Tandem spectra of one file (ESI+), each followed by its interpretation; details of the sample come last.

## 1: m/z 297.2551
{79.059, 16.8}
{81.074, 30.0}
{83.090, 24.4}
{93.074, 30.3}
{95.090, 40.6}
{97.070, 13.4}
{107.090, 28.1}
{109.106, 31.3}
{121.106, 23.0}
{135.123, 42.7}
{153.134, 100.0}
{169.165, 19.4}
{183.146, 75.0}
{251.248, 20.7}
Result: Mass differences fit CH2O2 to 251.248. No formula scored well. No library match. Elutes at 427 s.

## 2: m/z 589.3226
{125.096, 33.2} = C8H13O+
{153.091, 21.6} = C9H13O2+
{171.101, 25.2} = C9H15O3+
{189.112, 50.9} = C9H17O4+
{213.112, 40.3} = C11H17O4+
{223.075, 22.1} = C15H11O2+
{227.128, 100.0} = C12H19O4+
{228.131, 18.6}
{383.205, 39.7} = C20H31O7+
{397.222, 29.4} = C21H33O7+
{401.218, 52.9} = C20H33O8+
{415.232, 20.9} = C21H35O8+
{571.313, 18.7} = C29H47O11+ (loss of H2O)
{575.280, 60.8}
Result: Tentative composition C29H49O12+. Another ion of the same compound would help confirm this. Confidence 0.60. Elutes at 339 s.

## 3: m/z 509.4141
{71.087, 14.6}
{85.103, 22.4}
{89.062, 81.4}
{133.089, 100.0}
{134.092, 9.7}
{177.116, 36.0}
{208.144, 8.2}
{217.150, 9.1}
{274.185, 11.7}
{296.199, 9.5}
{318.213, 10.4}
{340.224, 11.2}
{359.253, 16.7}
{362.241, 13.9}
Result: Low-mass fragments fit 89.062 C4H9O2+, 71.087 C5H11+. No formula scored well. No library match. Elutes at 447 s.

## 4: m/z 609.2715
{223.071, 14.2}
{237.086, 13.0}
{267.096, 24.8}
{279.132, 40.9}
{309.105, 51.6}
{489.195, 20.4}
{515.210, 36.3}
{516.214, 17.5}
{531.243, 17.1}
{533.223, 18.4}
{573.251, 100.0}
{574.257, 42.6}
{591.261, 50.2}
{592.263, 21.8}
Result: Mass differences fit H2O to 591.261, 2 H2O to 573.251. Tentative formulas, best first: C35H37N4O6+ 0.17. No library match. Elutes at 373 s.

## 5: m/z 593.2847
{211.073, 30.1}
{223.073, 32.9} = C15H11O2+
{237.089, 19.2} = C16H13O2+
{239.068, 33.8} = C15H11O3+
{241.084, 21.3} = C15H13O3+
{265.083, 28.7}
{267.099, 19.3}
{279.135, 29.9}
{293.115, 27.6} = C19H17O3+
{311.125, 52.1} = C19H19O4+
{398.182, 19.4}
{575.273, 100.0} = C38H39O5+ (loss of H2O)
{576.276, 45.6}
{591.402, 19.9}
Result: Tentative composition C38H41O6+. A better scan would help confirm this. Confidence 0.65. Elutes at 355 s.

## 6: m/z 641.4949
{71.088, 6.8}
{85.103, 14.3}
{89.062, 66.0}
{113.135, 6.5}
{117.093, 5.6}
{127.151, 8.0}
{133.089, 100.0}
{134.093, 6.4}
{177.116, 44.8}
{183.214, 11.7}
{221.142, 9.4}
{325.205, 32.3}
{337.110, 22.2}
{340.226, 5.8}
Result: Low-mass fragments fit 117.093 C6H13O2+, 71.088 C5H11+. No formula scored well. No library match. Elutes at 446 s.

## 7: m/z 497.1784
{125.096, 1.0} = C8H13O+
{133.087, 0.9} = C6H13O3+
{149.058, 1.1}
{157.085, 0.9}
{163.111, 1.0}
{215.023, 1.0}
{233.079, 13.7}
{261.112, 8.5}
{285.062, 0.9} = C12H13O8+
{305.100, 1.6}
{381.095, 13.3} = C19H18NaO7+
{382.101, 3.7}
{495.286, 0.9}
{497.178, 100.0} = C25H30NaO9+ (precursor)
Result: C25H30NaO9+; most likely C25H30O9 as [M+Na]+. No structure assigned. Likely class: Benzene and substituted derivatives. Confidence 0.88. Elutes at 339 s.

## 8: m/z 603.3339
{125.095, 29.5} = C8H13O+
{153.090, 13.5} = C9H13O2+
{171.101, 26.7} = C9H15O3+
{189.111, 44.1} = C9H17O4+
{227.127, 100.0} = C12H19O4+
{228.130, 11.5}
{245.137, 10.2} = C12H21O5+
{379.209, 10.8} = C21H31O6+
{397.220, 58.3} = C21H33O7+
{398.223, 14.4}
{415.231, 65.0} = C21H35O8+
{416.233, 15.6}
{567.314, 14.7} = C30H47O10+ (loss of 2 H2O)
{585.322, 17.4} = C30H49O11+ (loss of H2O)
Result: Tentative composition C30H51O12+. Another ion of the same compound would help confirm this. Confidence 0.88. Elutes at 349 s.

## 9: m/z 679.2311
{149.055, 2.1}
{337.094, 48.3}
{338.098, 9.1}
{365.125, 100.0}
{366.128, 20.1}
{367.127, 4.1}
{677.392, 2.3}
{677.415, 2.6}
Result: Tentative formulas, best first: C26H39N4O17+ 0.11. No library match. Elutes at 392 s.

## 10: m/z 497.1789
{105.035, 1.1} = C7H5O+
{125.098, 1.6} = C8H13O+
{149.060, 1.6} = C9H9O2+
{157.081, 1.7}
{233.079, 10.0}
{234.084, 1.8}
{261.110, 7.9}
{285.065, 1.5}
{305.102, 2.2}
{375.146, 1.2}
{381.095, 8.0} = C19H18NaO7+
{382.097, 1.9}
{495.291, 1.3}
{497.179, 100.0} = C25H30NaO9+ (precursor)
Result: C25H30NaO9+; most likely C25H30O9 as [M+Na]+. No structure assigned. Likely class: Benzene and substituted derivatives. Confidence 0.89. Elutes at 338 s.

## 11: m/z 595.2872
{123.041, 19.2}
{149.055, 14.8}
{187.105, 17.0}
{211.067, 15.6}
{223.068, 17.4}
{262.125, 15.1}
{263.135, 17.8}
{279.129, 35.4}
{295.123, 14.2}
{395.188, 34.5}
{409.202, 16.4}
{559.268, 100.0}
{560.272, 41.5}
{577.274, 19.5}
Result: Mass differences fit H2O to 577.274, 2 H2O to 559.268. No formula scored well. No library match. Elutes at 390 s.

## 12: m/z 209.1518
{77.039, 2.7}
{91.054, 2.9}
{95.049, 13.7} = C6H7O+
{105.033, 100.0} = C7H5O+
{149.059, 43.7}
{187.064, 2.8}
{194.127, 2.2}
{209.151, 4.0}
Result: Tentative composition C13H21O2+. A better scan would help confirm this. Confidence 0.86. Elutes at 356 s.

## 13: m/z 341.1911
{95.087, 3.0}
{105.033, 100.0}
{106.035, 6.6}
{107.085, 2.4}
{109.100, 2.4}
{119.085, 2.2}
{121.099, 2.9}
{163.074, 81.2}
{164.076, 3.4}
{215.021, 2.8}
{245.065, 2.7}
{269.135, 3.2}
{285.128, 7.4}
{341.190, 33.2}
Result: Tentative formulas, best first: C17H29N2O3S+ 0.08. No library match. Elutes at 354 s.

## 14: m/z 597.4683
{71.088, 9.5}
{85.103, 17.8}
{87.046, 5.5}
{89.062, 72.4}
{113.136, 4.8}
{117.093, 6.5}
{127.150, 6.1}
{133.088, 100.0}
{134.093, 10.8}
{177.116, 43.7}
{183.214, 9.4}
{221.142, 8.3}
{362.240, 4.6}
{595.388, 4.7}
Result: Low-mass fragments fit 127.150 C9H19+, 117.093 C6H13O2+, 89.062 C4H9O2+, 87.046 C4H7O2+, 85.103 C6H13+. No formula scored well. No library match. Elutes at 443 s.

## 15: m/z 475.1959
{105.034, 17.7} = C7H5O+
{149.023, 4.4} = C8H5O3+
{149.060, 100.0} = C9H9O2+
{150.063, 12.1}
{163.077, 5.2} = C10H11O2+
{193.050, 2.2}
{193.086, 5.6} = C11H13O3+
{257.100, 3.0}
{261.108, 2.3}
{262.112, 2.7}
{361.123, 3.1}
{473.296, 4.0}
Result: C25H31O9+; most likely C25H30O9 as [M+H]+. No structure assigned. Likely class: Benzene and substituted derivatives. Another ion of the same compound would help confirm this. Confidence 0.86. Elutes at 341 s.

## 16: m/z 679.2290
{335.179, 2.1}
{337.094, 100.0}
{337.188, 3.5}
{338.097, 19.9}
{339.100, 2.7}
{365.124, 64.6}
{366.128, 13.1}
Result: Tentative formulas, best first: C32H39O16+ 0.17. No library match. Elutes at 394 s.

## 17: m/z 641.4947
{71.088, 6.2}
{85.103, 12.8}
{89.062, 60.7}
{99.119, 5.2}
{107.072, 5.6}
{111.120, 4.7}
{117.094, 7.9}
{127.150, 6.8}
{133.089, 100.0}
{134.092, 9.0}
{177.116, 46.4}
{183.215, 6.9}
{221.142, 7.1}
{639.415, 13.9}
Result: Low-mass fragments fit 89.062 C4H9O2+, 85.103 C6H13+. No formula scored well. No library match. Elutes at 440 s.

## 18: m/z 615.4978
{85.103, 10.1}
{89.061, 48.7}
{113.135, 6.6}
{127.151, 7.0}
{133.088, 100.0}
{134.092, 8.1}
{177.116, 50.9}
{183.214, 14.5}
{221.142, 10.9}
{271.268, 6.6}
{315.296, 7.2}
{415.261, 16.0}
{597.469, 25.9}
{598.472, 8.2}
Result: Low-mass fragments fit 89.061 C4H9O2+, 85.103 C6H13+. No formula scored well. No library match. Elutes at 442 s.

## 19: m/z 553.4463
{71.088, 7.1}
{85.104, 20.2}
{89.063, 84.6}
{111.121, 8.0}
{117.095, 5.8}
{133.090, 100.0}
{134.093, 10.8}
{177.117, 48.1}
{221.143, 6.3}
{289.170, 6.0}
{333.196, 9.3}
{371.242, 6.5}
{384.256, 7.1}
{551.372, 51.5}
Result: Tentative composition C28H61N2O8+. Another ion of the same compound would help confirm this. Elutes at 438 s.

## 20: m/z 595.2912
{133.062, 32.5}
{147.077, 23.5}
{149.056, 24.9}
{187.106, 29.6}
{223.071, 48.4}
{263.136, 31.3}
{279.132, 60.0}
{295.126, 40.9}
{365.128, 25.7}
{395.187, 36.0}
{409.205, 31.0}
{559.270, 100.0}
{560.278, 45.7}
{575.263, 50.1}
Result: Mass differences fit 2 H2O to 559.270. Tentative formulas, best first: C35H39N4O5+ 0.14. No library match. Elutes at 379 s.

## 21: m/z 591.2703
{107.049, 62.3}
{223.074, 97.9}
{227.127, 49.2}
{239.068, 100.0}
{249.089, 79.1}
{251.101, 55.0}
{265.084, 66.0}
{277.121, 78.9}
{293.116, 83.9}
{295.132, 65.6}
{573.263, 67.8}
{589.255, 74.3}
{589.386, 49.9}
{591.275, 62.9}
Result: Mass differences fit H2O to 573.263. Tentative formulas, best first: C33H39N2O8+ 0.17. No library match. Elutes at 348 s.

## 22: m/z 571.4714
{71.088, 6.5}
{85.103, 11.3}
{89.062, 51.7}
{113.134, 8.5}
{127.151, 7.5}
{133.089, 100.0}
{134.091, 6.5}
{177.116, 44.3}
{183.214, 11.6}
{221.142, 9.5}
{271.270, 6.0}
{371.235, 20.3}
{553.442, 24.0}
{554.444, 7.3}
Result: Low-mass fragments fit 113.134 C8H17+, 89.062 C4H9O2+, 71.088 C5H11+. No formula scored well. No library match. Elutes at 444 s.

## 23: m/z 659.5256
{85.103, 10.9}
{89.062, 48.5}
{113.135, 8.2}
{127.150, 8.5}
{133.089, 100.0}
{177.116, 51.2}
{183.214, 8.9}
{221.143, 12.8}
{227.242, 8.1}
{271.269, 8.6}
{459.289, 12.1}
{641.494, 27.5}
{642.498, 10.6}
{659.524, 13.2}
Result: Tentative composition C39H72NaO6+. The call may need more than this one scan. Some main peaks are unassigned, so the spectrum may be mixed. Elutes at 440 s.

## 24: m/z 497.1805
{125.096, 1.6}
{149.061, 2.9} = C9H9O2+
{157.086, 1.6} = C8H13O3+
{177.114, 1.5} = C8H17O4+
{215.024, 1.6}
{233.077, 7.8} = C11H14NaO4+
{261.109, 16.8} = C13H18NaO4+
{262.114, 2.5}
{263.079, 1.8} = C10H15O8+
{285.068, 2.8}
{381.095, 7.9} = C19H18NaO7+
{382.100, 2.5}
{495.294, 1.6}
{497.180, 100.0} = C25H30NaO9+ (precursor)
Result: C25H30NaO9+; most likely C25H30O9 as [M+Na]+. No structure assigned. Likely class: Benzene and substituted derivatives. Confidence 0.89. Elutes at 337 s.

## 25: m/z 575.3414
{97.102, 20.9} = C7H13+
{125.096, 63.4} = C8H13O+
{153.091, 15.0} = C9H13O2+
{171.101, 44.2} = C9H15O3+
{189.112, 79.5} = C9H17O4+
{227.127, 100.0} = C12H19O4+
{245.138, 37.1} = C12H21O5+
{337.104, 21.4}
{369.226, 46.8} = C20H33O6+
{387.237, 71.1} = C20H35O7+
{388.242, 15.6}
{415.232, 34.2} = C21H35O8+
{539.320, 23.6} = C29H47O9+ (loss of 2 H2O)
{557.331, 25.0} = C29H49O10+ (loss of H2O)
Result: Tentative composition C29H51O11+. Elutes at 343 s.

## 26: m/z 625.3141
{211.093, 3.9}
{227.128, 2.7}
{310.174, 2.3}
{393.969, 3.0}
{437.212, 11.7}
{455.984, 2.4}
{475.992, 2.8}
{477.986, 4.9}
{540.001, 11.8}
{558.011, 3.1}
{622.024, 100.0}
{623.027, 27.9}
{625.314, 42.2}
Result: Tentative composition C30H50NaO12+. A better scan would help confirm this. Some main peaks are unassigned, so the spectrum may be mixed. Elutes at 351 s.

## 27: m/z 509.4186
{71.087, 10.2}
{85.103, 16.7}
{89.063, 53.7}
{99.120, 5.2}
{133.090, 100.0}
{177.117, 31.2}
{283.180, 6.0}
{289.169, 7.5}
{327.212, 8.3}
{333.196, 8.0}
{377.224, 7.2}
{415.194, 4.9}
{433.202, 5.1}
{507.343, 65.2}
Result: Low-mass fragments fit 85.103 C6H13+, 71.087 C5H11+. No formula scored well. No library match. Elutes at 439 s.

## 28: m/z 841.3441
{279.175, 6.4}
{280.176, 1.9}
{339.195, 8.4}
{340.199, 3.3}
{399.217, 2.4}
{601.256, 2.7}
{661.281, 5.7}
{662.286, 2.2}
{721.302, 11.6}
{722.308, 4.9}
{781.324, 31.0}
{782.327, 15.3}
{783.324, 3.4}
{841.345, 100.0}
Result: Mass differences fit C2H4O2 to 781.324, C6H12O6 to 661.281. No formula scored well. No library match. Elutes at 343 s.

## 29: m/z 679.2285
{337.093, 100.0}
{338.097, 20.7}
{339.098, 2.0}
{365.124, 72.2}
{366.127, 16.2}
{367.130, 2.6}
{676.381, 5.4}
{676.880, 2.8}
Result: Tentative formulas, best first: C32H39O16+ 0.13. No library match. Elutes at 399 s.

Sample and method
Organism or sample type: Homo sapiens
Acquired on: maXis
Preparation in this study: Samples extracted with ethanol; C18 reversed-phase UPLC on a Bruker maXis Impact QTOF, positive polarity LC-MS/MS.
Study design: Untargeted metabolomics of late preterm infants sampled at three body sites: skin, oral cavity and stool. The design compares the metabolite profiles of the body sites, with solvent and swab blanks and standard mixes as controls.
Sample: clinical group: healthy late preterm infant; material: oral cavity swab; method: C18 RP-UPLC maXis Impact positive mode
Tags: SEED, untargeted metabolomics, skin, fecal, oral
